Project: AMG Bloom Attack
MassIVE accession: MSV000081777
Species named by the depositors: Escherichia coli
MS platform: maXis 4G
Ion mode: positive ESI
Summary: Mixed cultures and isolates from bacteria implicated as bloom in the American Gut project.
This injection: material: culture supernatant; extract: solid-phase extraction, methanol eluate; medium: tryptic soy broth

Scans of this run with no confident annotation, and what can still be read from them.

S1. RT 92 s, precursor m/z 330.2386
185.1637	100	C10H21N2O+ loss of C6H11NO3
86.0947	83	C5H12N+
213.1598	54	C11H21N2O2+ loss of C5H11NO2
104.0521	24
217.1526	22	C10H21N2O3+ loss of C6H11NO
175.0898	20
305.1003	19
231.1701	17	C11H23N2O3+ loss of C5H9NO
229.1549	11	C11H21N2O3+ loss of C5H11NO
244.1591	9
110.0710	9	C5H8N3+
169.0731	9
186.1655	8
218.1611	7
88.1036	7
277.1085	7
129.1019	7	C6H13N2O+
226.1548	7	C11H20N3O2+ loss of C5H12O2
169.1080	6
183.1487	6	C10H19N2O+ loss of C6H13NO3
116.0693	5	C5H10NO2+
170.1102	5
ID: Tentative composition C16H32N3O4+. Estimated probability 0.60.
Possible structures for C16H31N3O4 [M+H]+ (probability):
- Leu-Val-Val, CC(C)CC(N)C(=O)NC(C(=O)NC(C(=O)O)C(C)C)C(C)C, p=0.20
- Ile-Val-Val, CCC(C)C(N)C(=O)NC(C(=O)NC(C(=O)O)C(C)C)C(C)C, p=0.11
- Val-Ile-Val, CCC(C)C(NC(=O)C(N)C(C)C)C(=O)NC(C(=O)O)C(C)C, p=0.08
- Val-Leu-Val, CC(C)CC(NC(=O)C(N)C(C)C)C(=O)NC(C(=O)O)C(C)C, p=0.05
- none of these, p=0.56

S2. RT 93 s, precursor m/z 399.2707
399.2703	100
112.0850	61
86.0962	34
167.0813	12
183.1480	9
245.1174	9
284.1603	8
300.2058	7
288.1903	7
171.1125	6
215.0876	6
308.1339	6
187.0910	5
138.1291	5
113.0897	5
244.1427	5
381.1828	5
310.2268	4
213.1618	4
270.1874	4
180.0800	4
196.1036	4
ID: Small ions: 86.0962 C5H12N+. Commonly read as 86.0962 (leucine or isoleucine immonium), though other structures fit.

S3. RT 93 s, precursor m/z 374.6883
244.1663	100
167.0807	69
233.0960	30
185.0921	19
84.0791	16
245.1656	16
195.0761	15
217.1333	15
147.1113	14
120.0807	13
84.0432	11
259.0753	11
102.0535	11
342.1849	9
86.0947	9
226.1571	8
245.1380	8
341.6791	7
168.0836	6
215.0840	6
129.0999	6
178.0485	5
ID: Small ions: 147.1113 C6H15N2O2+, 120.0807 C8H10N+, 102.0535 C4H8NO2+, 86.0947 C5H12N+, 84.0791 C5H10N+. Commonly read as 84.0791 (lysine or pipecolate immonium), though other structures fit.

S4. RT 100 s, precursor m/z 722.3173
428.2133	100
722.3181	63	C32H48N7O10S+ precursor
331.1589	23
429.2224	19
203.1191	16
130.0643	12	C9H8N+
158.0935	12
217.0825	11
226.1186	11	C10H16N3O3+
332.1599	11
216.0979	10
328.1668	8
267.1198	8
341.1783	8
392.1651	8
164.0798	8
198.1235	7	C9H16N3O2+
314.1331	7
265.1227	7
158.0534	7
175.0809	7
719.3421	6
ID: C32H48N7O10S+; most likely C32H47N7O10S as [M+H]+. No structure assigned. Estimated probability 0.77.
Possible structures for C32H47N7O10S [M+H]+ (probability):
- CS(=O)CCC(N)C(=O)NC(Cc1ccccc1)C(=O)N1CCCC1C(=O)N1CCCC1C(=O)NC(CCC(N)=O)C(=O)NC(CO)C(=O)O (in silico), p=0.20
- none of these, p=0.80

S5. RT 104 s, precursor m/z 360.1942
229.1546	100	C11H21N2O3+ loss of C5H9NOS
360.1950	34	C16H30N3O4S+ precursor
229.0993	17	C10H17N2O2S+ loss of C6H13NO2
104.0520	17	C4H10NS+
201.1024	16
156.0806	13	C11H10N+
120.0790	11	C8H10N+
86.0947	11	C5H12N+
116.0695	10	C5H10NO2+
230.1540	8	C15H20NO+ loss of CH10N2O3S
217.1326	6	C13H17N2O+ loss of C3H13NO3S
285.1224	6
106.0480	5	C3H8NO3+
231.1135	5
245.1245	5
199.1175	5
185.1677	4
129.1008	4
189.1245	4
202.1083	4
183.0917	3
126.0551	3
ID: Tentative composition C16H30N3O4S+. Estimated probability 0.58.
Possible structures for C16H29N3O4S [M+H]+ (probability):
- Met-Pro-Ile, CCC(C)C(NC(=O)C1CCCN1C(=O)C(N)CCSC)C(=O)O, p=0.38
- Met-Pro-Leu, CSCCC(N)C(=O)N1CCCC1C(=O)NC(CC(C)C)C(=O)O, p=0.06
- none of these, p=0.56

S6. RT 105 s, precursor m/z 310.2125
310.2117	100	C16H28N3O3+ precursor
137.0694	14	C7H9N2O+ loss of C9H19NO2
183.1138	12	C9H15N2O2+ loss of C7H13NO
211.1439	12	C11H19N2O2+ loss of C5H9NO
116.0673	8
165.1381	7	C10H17N2+ loss of C6H11NO3
167.1512	7
120.0820	6	C8H10N+ loss of C8H18N2O3
308.1703	6
86.0950	5	C5H12N+
184.1152	5
84.0797	4	C5H10N+
226.1559	4
268.1435	4
303.0856	4
147.0765	3	C5H11N2O3+ loss of C11H17N
139.1219	3	C8H15N2+ loss of C8H13NO3
158.0944	3	C11H12N+ loss of C5H16N2O3
84.0447	3	C4H6NO+
155.1181	3	C8H15N2O+ loss of C8H13NO2
167.1141	3
125.0688	3
ID: Tentative composition C16H28N3O3+. Another ion of the same compound would help confirm this. Estimated probability 0.61.

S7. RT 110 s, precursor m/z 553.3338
244.1283	100	C10H18N3O4+
553.3345	90	C26H45N6O7+ precursor
245.1139	45
147.0753	13	C5H11N2O3+
211.1439	13	C11H19N2O2+
183.1490	8	C10H19N2O+
343.1959	7
310.2131	7
136.0741	5
246.1167	5
283.1438	5	C17H19N2O2+
130.0493	4	C5H8NO3+
120.0793	4
440.2466	3
86.0962	3
169.1333	3
407.2661	2
ID: Tentatively CC(C)CC(N)C(=O)N1CCCC1C(=O)NC(C(=O)N1CCCC1C(=O)NC(CCC(N)=O)C(=O)O)C(C)C or a related isomer (C26H44N6O7, [M+H]+). Estimated probability 0.58.
Possible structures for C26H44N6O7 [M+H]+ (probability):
- CC(C)CC(N)C(=O)N1CCCC1C(=O)NC(C(=O)N1CCCC1C(=O)NC(CCC(N)=O)C(=O)O)C(C)C, p=0.58
- CCC(C)C(N)C(=O)N1CCCC1C(=O)NC(C(=O)N1CCCC1C(=O)NC(CCC(N)=O)C(=O)O)C(C)C (in silico), p=0.05
- none of these, p=0.37

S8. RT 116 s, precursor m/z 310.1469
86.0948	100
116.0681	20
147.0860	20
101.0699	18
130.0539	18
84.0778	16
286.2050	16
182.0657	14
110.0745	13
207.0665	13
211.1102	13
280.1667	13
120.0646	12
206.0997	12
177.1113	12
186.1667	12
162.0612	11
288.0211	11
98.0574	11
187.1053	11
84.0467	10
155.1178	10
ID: Small ions: 120.0646 C4H10NO3+, 101.0699 C4H9N2O+, 86.0948 C5H12N+. Commonly read as 86.0948 (leucine or isoleucine immonium), though other structures fit.

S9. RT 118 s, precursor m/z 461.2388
243.1329	100	C11H19N2O4+
197.1277	43	C10H17N2O2+
86.0947	38	C5H12N+
132.1026	19	C6H14NO2+
84.0427	16
219.1117	14	C12H15N2O2+
120.0801	13	C8H10N+
241.0940	11
244.1330	11	C15H18NO2+
225.1246	9
246.1409	7
213.1605	7	C11H21N2O2+
247.1469	5	C19H19+
243.0772	4	C13H11N2O3+
220.1184	4	C9H18NO5+
133.0605	4	C4H9N2O3+
110.0706	4
159.0921	4
183.1483	4
84.0797	3
129.0623	3
207.1062	3
ID: Tentative composition C23H33N4O6+. Estimated probability 0.73.

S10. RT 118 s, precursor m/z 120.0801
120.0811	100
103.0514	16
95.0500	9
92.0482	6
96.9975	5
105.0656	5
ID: Ion formula C8H10N+; adduct and structure open.

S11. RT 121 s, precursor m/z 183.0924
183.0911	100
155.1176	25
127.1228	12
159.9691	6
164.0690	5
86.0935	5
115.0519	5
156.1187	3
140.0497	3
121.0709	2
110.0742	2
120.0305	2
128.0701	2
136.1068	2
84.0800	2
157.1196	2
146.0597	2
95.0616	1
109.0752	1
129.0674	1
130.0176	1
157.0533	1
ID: Small ions: 95.0616 C5H7N2+, 84.0800 C5H10N+.

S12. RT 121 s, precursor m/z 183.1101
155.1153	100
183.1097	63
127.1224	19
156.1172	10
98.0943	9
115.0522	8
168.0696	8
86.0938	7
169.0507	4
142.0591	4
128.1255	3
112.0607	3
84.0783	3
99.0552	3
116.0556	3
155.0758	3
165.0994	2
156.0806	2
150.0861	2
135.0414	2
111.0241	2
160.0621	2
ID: Neutral losses: CO to 155.1153. Small ions: 127.1224 C7H15N2+.

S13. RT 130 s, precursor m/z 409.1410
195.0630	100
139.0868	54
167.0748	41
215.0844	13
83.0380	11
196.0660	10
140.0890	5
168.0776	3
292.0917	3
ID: Ranked ion formulas (unconfirmed): C20H20F3N2O4+ 0.21.

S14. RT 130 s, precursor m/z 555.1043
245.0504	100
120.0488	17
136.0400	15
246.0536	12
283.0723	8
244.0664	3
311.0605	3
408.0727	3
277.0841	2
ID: Ranked ion formulas (unconfirmed): C21H23N4O12S+ 0.16.

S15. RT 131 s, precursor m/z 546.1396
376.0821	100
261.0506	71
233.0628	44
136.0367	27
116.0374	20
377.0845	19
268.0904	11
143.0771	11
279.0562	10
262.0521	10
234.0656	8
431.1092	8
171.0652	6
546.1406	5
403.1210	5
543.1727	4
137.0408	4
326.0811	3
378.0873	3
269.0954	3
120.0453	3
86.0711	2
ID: Ranked ion formulas (unconfirmed): C21H28N3O12S+ 0.09.
